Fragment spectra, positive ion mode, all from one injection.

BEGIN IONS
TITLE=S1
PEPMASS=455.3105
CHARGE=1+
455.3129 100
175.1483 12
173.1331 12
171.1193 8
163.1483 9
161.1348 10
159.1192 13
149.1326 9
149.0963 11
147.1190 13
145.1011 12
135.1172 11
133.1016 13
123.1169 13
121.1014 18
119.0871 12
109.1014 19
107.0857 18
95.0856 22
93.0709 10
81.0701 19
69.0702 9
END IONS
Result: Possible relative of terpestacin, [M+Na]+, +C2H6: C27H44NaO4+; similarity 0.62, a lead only. Small ions: 173.1331 C13H17+, 163.1483 C12H19+, 149.1326 C11H17+, 145.1011 C11H13+, 135.1172 C10H15+, 133.1016 C10H13+, 123.1169 C9H15+, 121.1014 C9H13+, 109.1014 C8H13+, 107.0857 C8H11+, 95.0856 C7H11+, 93.0709 C7H9+, 81.0701 C6H9+, 69.0702 C5H9+. Retention 4.6 min.

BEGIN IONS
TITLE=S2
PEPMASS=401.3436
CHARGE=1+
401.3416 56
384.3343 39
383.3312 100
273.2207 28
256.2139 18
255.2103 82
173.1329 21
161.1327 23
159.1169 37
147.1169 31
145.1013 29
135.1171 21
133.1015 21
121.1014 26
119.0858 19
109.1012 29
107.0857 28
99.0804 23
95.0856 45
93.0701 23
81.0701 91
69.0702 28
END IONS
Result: Likely 5beta-cholestane-3alpha,7alpha,12alpha,26-tetrol, CC(CO)CCCC(C)C1CCC2C3C(O)CC4CC(O)CCC4(C)C3CC(O)C12C or a close isomer (C27H48O4, [M+H-2H2O]+). Class: Steroids and steroid derivatives. Estimated probability 0.77. Retention 4.6 min.
Peak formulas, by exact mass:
  m/z 69.0702 C5H9+
  m/z 81.0701 C6H9+
  m/z 93.0701 C7H9+
  m/z 95.0856 C7H11+
  m/z 99.0804 C6H11O+
  m/z 107.0857 C8H11+
  m/z 109.1012 C8H13+
  m/z 119.0858 C9H11+
  m/z 121.1014 C9H13+
  m/z 133.1015 C10H13+
  m/z 135.1171 C10H15+
  m/z 145.1013 C11H13+
  m/z 147.1169 C11H15+
  m/z 159.1169 C12H15+
  m/z 161.1327 C12H17+
  m/z 173.1329 C13H17+
  m/z 255.2103 C19H27+
  m/z 273.2207 C19H29O+
  m/z 383.3312 C27H43O+
  m/z 401.3416 C27H45O2+ precursor
Chance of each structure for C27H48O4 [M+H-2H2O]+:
  0.24 5beta-cholestane-3alpha,7alpha,12alpha,26-tetrol, CC(CO)CCCC(C)C1CCC2C3C(O)CC4CC(O)CCC4(C)C3CC(O)C12C
  0.76 other

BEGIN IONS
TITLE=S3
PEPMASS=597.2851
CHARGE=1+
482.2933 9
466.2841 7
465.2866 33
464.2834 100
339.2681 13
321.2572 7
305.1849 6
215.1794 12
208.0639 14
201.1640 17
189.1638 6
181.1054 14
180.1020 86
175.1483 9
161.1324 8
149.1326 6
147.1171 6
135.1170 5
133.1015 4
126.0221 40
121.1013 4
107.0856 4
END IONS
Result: Likely Taurochenodeoxycholic acid 3-sulfate, CC(CCC(=O)NCCS(=O)(=O)O)C1CCC2C3C(O)CC4CC(OS(=O)(=O)O)CCC4(C)C3CCC12C or a close isomer (C26H45NO9S2, [M+NH4]+). Estimated probability 0.89. Retention 4.6 min.
Peak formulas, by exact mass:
  m/z 107.0856 C8H11+
  m/z 121.1013 C9H13+
  m/z 126.0221 C2H8NO3S+
  m/z 133.1015 C10H13+
  m/z 135.1170 C10H15+
  m/z 147.1171 C11H15+
  m/z 149.1326 C11H17+
  m/z 161.1324 C12H17+
  m/z 175.1483 C13H19+
  m/z 180.1020 C10H14NO2+
  m/z 189.1638 C14H21+
  m/z 201.1640 C15H21+
  m/z 208.0639 C7H14NO4S+
  m/z 215.1794 C16H23+
  m/z 305.1849 C17H25N2O3+
  m/z 339.2681 C24H35O+
  m/z 466.2841 C22H44NO7S+
Chance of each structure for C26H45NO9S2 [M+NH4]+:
  0.38 Taurochenodeoxycholic acid 3-sulfate, CC(CCC(=O)NCCS(=O)(=O)O)C1CCC2C3C(O)CC4CC(OS(=O)(=O)O)CCC4(C)C3CCC12C
  0.12 Taurochenodeoxycholic acid 7-sulfate, CC(CCC(=O)NCCS(=O)(=O)O)C1CCC2C3C(OS(=O)(=O)O)CC4CC(O)CCC4(C)C3CCC12C
  0.09 taurodeoxycholic acid 3-sulfate, CC(CCC(=O)NCCS(=O)(=O)O)C1CCC2C3CCC4CC(OS(=O)(=O)O)CCC4(C)C3CC(O)C12C
  0.41 other

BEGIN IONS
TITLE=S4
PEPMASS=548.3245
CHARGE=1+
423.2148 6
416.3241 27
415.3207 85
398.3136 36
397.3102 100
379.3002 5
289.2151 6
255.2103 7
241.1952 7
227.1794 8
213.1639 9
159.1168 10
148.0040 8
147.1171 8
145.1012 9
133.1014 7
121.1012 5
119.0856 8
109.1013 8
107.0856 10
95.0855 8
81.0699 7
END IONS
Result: C27H50NO8S+; most likely C27H46O8S as [M+NH4]+. No structure assigned. Retention 4.6 min.

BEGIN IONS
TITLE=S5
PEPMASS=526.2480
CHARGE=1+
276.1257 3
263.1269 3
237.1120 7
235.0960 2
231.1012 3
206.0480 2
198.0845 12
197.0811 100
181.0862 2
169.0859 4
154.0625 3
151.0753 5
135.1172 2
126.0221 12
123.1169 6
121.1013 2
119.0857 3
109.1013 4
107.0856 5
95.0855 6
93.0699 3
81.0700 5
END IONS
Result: Small ions: 123.1169 C9H15+, 107.0856 C8H11+, 95.0855 C7H11+. Retention 4.7 min.

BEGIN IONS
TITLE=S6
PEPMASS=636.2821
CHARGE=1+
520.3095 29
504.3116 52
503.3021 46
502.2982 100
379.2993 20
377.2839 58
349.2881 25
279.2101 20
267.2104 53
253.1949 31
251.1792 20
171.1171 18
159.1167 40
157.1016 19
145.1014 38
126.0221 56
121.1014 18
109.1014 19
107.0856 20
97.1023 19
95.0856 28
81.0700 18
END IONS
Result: Best ion formula, uncertain: C29H50NO10S2+. Estimated probability 0.53. Retention 4.7 min.
Peak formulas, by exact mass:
  m/z 81.0700 C6H9+
  m/z 95.0856 C7H11+
  m/z 97.1023 C7H13+
  m/z 107.0856 C8H11+
  m/z 109.1014 C8H13+
  m/z 121.1014 C9H13+
  m/z 126.0221 C2H8NO3S+
  m/z 145.1014 C11H13+
  m/z 157.1016 C12H13+
  m/z 159.1167 C12H15+
  m/z 171.1171 C13H15+
  m/z 251.1792 C19H23+
  m/z 253.1949 C19H25+
  m/z 267.2104 C20H27+
  m/z 279.2101 C21H27+
  m/z 349.2881 C26H37+
  m/z 377.2839 C27H37O+
  m/z 379.2993 C27H39O+
  m/z 502.2982 C25H44NO9+

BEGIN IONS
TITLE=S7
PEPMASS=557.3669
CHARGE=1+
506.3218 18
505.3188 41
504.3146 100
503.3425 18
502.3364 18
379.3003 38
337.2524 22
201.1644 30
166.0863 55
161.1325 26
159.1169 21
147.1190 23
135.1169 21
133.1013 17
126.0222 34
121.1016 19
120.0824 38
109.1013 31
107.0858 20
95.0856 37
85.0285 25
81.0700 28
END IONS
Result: Best ion formula, uncertain: C33H50NO6+. What was isolated is the M+1 isotope of that ion. Estimated probability 0.71. Retention 4.7 min.

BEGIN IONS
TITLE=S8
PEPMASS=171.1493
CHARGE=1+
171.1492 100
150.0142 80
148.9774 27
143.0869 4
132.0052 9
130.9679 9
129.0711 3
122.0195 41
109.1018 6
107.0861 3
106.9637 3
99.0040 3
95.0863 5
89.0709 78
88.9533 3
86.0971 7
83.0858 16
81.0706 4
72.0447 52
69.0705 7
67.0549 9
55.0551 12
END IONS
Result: Tentatively 3-Cyclohexyl-1,1-dimethylurea, CN(C)C(=O)NC1CCCCC1 (C9H18N2O, [M+H]+). Estimated probability 0.62. Retention 4.7 min.
Peak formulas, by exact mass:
  m/z 55.0551 C4H7+
  m/z 67.0549 C5H7+
  m/z 69.0705 C5H9+
  m/z 72.0447 C3H6NO+
  m/z 81.0706 C6H9+
  m/z 83.0858 C6H11+
  m/z 86.0971 C5H12N+
  m/z 89.0709 C3H9N2O+
  m/z 95.0863 C7H11+
  m/z 107.0861 C8H11+
  m/z 109.1018 C8H13+
  m/z 171.1492 C9H19N2O+ precursor
Chance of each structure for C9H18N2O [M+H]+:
  0.62 3-Cyclohexyl-1,1-dimethylurea, CN(C)C(=O)NC1CCCCC1
  0.38 other

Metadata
Organism or sample type: Mus musculus
Mass spectrometer: Q-Exactive
Preparation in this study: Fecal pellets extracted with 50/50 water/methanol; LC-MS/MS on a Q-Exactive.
Sample: latitude and longitude as deposited: 32.84 N, 117.26 W; cage: 9; material: feces; setting: In chamber; medium: high-fat diet; dose: 4 weeks; time: collection 2; extract: 50/50 water/methanol; treatment: intermittent hypoxia (IHH); genotype: LDLR knockout
Dataset: Mouse Fecal Metabolites
Keywords: Mouse, Fecal, Feces
